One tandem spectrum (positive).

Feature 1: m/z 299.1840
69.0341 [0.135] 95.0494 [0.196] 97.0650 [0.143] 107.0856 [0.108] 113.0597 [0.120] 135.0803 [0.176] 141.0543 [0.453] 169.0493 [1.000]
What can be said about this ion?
Likely formula C16H26O5 ([M+H]+, ion C16H27O5+). (p = 0.84). Retention time: 66 s.
Peak assignments: 69.0341 = C4H5O+; 95.0494 = C6H7O+; 97.0650 = C6H9O+; 107.0856 = C8H11+; 113.0597 = C6H9O2+; 135.0803 = C9H11O+; 141.0543 = C7H9O3+; 169.0493 = C8H9O4+

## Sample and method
Organism or sample type: Homo sapiens
Mass spectrometer: Q-Exactive HF
Study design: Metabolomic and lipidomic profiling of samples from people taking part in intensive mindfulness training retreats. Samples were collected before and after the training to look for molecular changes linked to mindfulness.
Treatment: after mindfulness training
Time: after training
Study: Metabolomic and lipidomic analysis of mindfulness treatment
Keywords: Metabolomics, lipidomics, LC-MS, mindfulness meditation
